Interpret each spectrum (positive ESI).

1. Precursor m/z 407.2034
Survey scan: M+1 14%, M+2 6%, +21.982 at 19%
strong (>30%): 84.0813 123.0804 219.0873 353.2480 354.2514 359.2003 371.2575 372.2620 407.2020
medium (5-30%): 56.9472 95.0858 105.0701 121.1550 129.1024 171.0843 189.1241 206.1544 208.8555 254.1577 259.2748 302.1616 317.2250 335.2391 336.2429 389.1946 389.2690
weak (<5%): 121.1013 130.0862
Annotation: Ion formula probably C18H35N2O4S2+. The call may need more than this one scan. RT = 13.4 min Energy setting: 30.

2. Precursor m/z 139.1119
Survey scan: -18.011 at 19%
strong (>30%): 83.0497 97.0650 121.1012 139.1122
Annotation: Ion C9H15O+, likely [M+H]+ of C9H14O; structure open. RT = 13.5 min Energy setting: 30.
Chance of each structure for C9H14O [M+H]+: Isophorone, CC1=CC(=O)CC(C)(C)C1: 0.36; CC(C)C1C=CC(=O)CC1: 0.10; 2-pentylfuran, CCCCCc1ccco1: 0.04; other: 0.50
Annotated peaks: 139.1122: C9H15O+ (precursor); 121.1012: C9H13+ (H2O lost); 97.0650: C6H9O+ (C3H6 lost); 83.0497: C5H7O+ (C4H8 lost)

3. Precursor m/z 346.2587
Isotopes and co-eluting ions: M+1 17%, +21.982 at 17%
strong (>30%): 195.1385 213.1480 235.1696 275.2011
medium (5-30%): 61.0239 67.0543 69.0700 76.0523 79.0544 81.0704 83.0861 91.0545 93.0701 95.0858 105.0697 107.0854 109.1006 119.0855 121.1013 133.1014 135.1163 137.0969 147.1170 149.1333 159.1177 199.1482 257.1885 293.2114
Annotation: Tentatively the lipid FA 18:2;O3 (C18H32O5, [M+NH4]+). RT = 13.5 min Energy setting: 30.
Annotated peaks: 293.2114: C18H29O3+ (2 H2O + NH3 lost); 275.2011: C18H27O2+ (H9NO3 lost); 235.1696: C15H23O2+ (C3H13NO3 lost); 213.1480: C12H21O3+ (C6H15NO2 lost); 199.1482: C15H19+ (C3H17NO5 lost); 159.1177: C12H15+ (C6H21NO5 lost); 149.1333: C11H17+ (C7H19NO5 lost); 147.1170: C11H15+ (C7H21NO5 lost); 137.0969: C9H13O+; 135.1163: C10H15+; 133.1014: C10H13+; 121.1013: C9H13+; 119.0855: C9H11+; 109.1006: C8H13+; 107.0854: C8H11+; 105.0697: C8H9+; 95.0858: C7H11+; 93.0701: C7H9+; 91.0545: C7H7+; 83.0861: C6H11+; 81.0704: C6H9+; 79.0544: C6H7+; 69.0700: C5H9+; 67.0543: C5H7+

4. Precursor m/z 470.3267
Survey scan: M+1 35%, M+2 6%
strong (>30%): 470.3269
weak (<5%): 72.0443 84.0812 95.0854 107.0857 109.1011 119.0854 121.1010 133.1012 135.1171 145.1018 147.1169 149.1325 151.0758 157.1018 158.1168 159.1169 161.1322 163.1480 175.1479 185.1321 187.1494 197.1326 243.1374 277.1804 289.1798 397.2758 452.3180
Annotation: Ion formula C29H44NO4+; adduct and structure open. RT = 13.5 min Energy setting: 30.
Annotated peaks: 470.3269: C29H44NO4+ (precursor); 397.2758: C29H35N+•; 289.1798: C18H25O3+ (C11H19NO lost); 277.1804: C17H25O3+ (C12H19NO lost); 243.1374: C16H19O2+; 197.1326: C15H17+; 185.1321: C14H17+; 175.1479: C13H19+; 163.1480: C12H19+; 161.1322: C12H17+; 159.1169: C12H15+; 158.1168: C8H16NO2+; 157.1018: C12H13+; 151.0758: C9H11O2+; 149.1325: C11H17+; 147.1169: C11H15+; 145.1018: C11H13+; 135.1171: C10H15+; 133.1012: C10H13+; 121.1010: C9H13+; 119.0854: C9H11+; 109.1011: C8H13+; 107.0857: C8H11+; 95.0854: C7H11+; 84.0812: C5H10N+; 72.0443: C3H6NO+

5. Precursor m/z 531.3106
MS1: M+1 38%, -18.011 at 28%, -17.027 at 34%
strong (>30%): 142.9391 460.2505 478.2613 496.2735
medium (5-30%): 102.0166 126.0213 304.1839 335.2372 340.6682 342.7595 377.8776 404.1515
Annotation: Ion formula probably C26H47N2O7S+. Likely class: Steroids and steroid derivatives. RT = 13.5 min Energy setting: 30.
Chance of each structure for C26H43NO7S [M+NH4]+: 7-oxo-taurodeoxycholate, CC(CCC(=O)NCCS(=O)(=O)O)C1CCC2C3C(=O)CC4CC(O)CCC4(C)C3CC(O)C12C: 0.34; CC(CCC(=O)NCCS(=O)(=O)O)C1CCC2C3C(=CC(O)C12C)C1(C)CCC(O)CC1CC3O: 0.04; other: 0.62
Annotated peaks: 496.2735: C26H42NO6S+ (H2O + NH3 lost); 478.2613: C26H40NO5S+ (2 H2O + NH3 lost); 460.2505: C23H40O7S+•

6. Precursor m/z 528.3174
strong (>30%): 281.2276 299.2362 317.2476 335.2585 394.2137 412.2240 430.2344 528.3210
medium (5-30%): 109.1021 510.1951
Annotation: Ion formula probably C27H46NO9+. The call may need more than this one scan. RT = 13.6 min Energy setting: 30.
Chance of each structure for C27H42O9 [M+NH4]+: 17alpha-hydroxypregnanolone glucuronide, CC(=O)C1(O)CCC2C3CCC4CC(OC5OC(C(=O)O)C(O)C(O)C5O)CCC4(C)C3CCC21C: 0.14; other: 0.86
Annotated peaks: 528.3210: C27H46NO9+ (precursor); 430.2344: C25H34O6+•; 412.2240: C25H32O5+•; 394.2137: C25H30O4+•; 335.2585: C21H35O3+ (C6H11NO6 lost); 317.2476: C21H33O2+; 281.2276: C21H29+; 109.1021: C8H13+

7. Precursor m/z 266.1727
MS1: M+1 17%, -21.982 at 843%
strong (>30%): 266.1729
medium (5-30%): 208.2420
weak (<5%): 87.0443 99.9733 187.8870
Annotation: Ion formula C13H25NNaO3+; adduct and structure open. This ion alone may not settle the call. RT = 13.7 min Energy setting: 30.

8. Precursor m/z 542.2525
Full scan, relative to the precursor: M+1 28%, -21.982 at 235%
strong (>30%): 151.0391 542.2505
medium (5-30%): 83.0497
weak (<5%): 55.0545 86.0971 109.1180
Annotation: Fragments with one fitting formula: 83.0497 C5H7O+, 55.0545 C4H7+. RT = 13.7 min Energy setting: 30.

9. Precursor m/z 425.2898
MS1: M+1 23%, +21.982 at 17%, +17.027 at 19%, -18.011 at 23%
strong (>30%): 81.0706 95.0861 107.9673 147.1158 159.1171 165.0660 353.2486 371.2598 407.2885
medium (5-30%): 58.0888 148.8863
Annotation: Ion formula C24H41O6+; adduct and structure open. RT = 13.8 min Energy setting: 30.

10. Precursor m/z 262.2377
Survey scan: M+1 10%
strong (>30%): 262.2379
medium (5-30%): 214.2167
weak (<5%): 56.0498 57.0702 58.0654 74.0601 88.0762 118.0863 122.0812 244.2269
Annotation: [M+H]+ of C14H31NO3; a weak lead is N,N-bis(2-hydroxyethyl)decan-1-amine oxide, CCCCCCCCCC[N+]([O-])(CCO)CCO or something close to it. RT = 13.9 min Energy setting: 30.
Chance of each structure for C14H31NO3 [M+H]+: N,N-bis(2-hydroxyethyl)decan-1-amine oxide, CCCCCCCCCC[N+]([O-])(CCO)CCO: 0.65; other: 0.35
Annotated peaks: 262.2379: C14H32NO3+ (precursor); 244.2269: C14H30NO2+ (H2O lost); 214.2167: C13H28NO+ (CH4O2 lost); 122.0812: C4H12NO3+ (C10H20 lost); 118.0863: C5H12NO2+ (C9H20O lost); 88.0762: C4H10NO+ (C10H22O2 lost); 74.0601: C3H8NO+ (C11H24O2 lost); 58.0654: C3H8N+; 57.0702: C4H9+; 56.0498: C3H6N+

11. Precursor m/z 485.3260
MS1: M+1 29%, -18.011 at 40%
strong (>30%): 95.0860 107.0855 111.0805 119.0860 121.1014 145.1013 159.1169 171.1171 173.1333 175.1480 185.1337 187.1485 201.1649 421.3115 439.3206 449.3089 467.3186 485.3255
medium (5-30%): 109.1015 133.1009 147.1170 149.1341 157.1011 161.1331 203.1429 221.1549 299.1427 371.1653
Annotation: Ion formula C30H45O5+; adduct and structure open. Possibly formed in the source. RT = 13.9 min Energy setting: 30.
Annotated peaks: 485.3255: C30H45O5+ (precursor); 439.3206: C29H43O3+ (CH2O2 lost); 421.3115: C29H41O2+ (CH2O2 + H2O lost); 203.1429: C14H19O+; 201.1649: C15H21+; 187.1485: C14H19+; 175.1480: C13H19+; 173.1333: C13H17+; 171.1171: C13H15+; 161.1331: C12H17+; 159.1169: C12H15+; 157.1011: C12H13+; 147.1170: C11H15+; 145.1013: C11H13+; 133.1009: C10H13+; 121.1014: C9H13+; 119.0860: C9H11+; 111.0805: C7H11O+; 109.1015: C8H13+; 107.0855: C8H11+; 95.0860: C7H11+

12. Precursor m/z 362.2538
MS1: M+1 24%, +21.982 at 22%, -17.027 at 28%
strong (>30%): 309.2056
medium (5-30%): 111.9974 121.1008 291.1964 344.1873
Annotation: Ion formula probably C18H36NO6+. RT = 13.9 min Energy setting: 30.
Annotated peaks: 309.2056: C18H29O4+ (2 H2O + NH3 lost); 291.1964: C18H27O3+ (H9NO3 lost); 121.1008: C9H13+

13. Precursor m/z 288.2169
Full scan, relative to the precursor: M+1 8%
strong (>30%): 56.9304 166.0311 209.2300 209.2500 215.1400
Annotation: Ion formula probably C15H30NO4+. Much of the strong signal is not assigned to this ion. RT = 14.0 min Energy setting: 30.

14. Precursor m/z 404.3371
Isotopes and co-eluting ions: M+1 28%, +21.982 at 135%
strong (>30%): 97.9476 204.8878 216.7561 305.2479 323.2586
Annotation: Ion formula probably C22H46NO5+. RT = 14.0 min Energy setting: 30.
Annotated peaks: 323.2586: C20H35O3+ (C2H11NO2 lost); 305.2479: C20H33O2+ (C2H13NO3 lost)

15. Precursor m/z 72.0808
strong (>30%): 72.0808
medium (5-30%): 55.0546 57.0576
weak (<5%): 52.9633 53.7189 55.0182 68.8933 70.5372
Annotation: Ion C4H10N+, likely [M+H]+ of C4H9N; structure open. RT = 14.0 min Energy setting: 30.
Chance of each structure for C4H9N [M+H]+: Pyrrolidine, C1CCNC1: 0.19; butan-2-imine, CCC(C)=N: 0.04; other: 0.77
Annotated peaks: 72.0808: C4H10N+ (precursor); 55.0546: C4H7+ (NH3 lost)

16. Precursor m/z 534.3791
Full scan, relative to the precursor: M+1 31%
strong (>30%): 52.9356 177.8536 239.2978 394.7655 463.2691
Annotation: Ion formula probably C31H52NO6+. Much of the strong signal is not assigned to this ion. RT = 14.0 min Energy setting: 30.

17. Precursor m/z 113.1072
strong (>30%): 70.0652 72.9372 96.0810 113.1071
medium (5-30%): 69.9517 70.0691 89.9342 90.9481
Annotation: Ion formula C6H13N2+; adduct and structure open. This scan alone may not settle the call. RT = 14.1 min Energy setting: 30.
Annotated peaks: 113.1071: C6H13N2+ (precursor); 96.0810: C6H10N+ (NH3 lost); 70.0652: C4H8N+ (C2H5N lost)

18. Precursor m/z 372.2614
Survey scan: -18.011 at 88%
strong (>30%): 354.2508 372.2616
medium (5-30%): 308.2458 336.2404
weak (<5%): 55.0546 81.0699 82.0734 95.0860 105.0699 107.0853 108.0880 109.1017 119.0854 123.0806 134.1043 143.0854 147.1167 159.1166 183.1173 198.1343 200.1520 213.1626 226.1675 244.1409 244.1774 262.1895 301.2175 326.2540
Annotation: Ion formula C24H35O3+; adduct and structure open. The selected precursor is its M+1 isotope peak. RT = 14.2 min Energy setting: 30.

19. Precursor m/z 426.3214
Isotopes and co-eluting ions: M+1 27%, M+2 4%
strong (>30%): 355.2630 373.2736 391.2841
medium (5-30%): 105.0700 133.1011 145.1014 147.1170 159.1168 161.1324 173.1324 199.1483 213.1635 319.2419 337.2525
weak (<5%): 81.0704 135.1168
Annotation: Likely Muricholic acid, CC(CCC(=O)O)C1CCC2C3C(O)C(O)C4CC(O)CCC4(C)C3CCC12C (C24H40O5, [M+NH4]+). Likely class: Steroids and steroid derivatives. RT = 14.3 min Energy setting: 30.
Chance of each structure for C24H40O5 [M+NH4]+: Muricholic acid, CC(CCC(=O)O)C1CCC2C3C(O)C(O)C4CC(O)CCC4(C)C3CCC12C: 0.72; CC(CCC(=O)O)C1CCC2C3C(O)CC4CC(O)CCC4(C)C3C(O)CC12C: 0.05; other: 0.23
Annotated peaks: 391.2841: C24H39O4+ (H2O + NH3 lost); 373.2736: C24H37O3+ (2 H2O + NH3 lost); 355.2630: C24H35O2+ (H9NO3 lost); 337.2525: C24H33O+ (H11NO4 lost); 213.1635: C16H21+; 199.1483: C15H19+; 173.1324: C13H17+; 161.1324: C12H17+; 159.1168: C12H15+; 147.1170: C11H15+; 145.1014: C11H13+; 135.1168: C10H15+; 133.1011: C10H13+; 105.0700: C8H9+; 81.0704: C6H9+

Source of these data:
MS platform: Thermo Q Exactive Orbitrap
Run type: pooled QC
This injection: material: Feces; chromatography: Reversed phase; Thermo Hypersil GOLD aQ (100 x 2.1mm,1.9um)
Title: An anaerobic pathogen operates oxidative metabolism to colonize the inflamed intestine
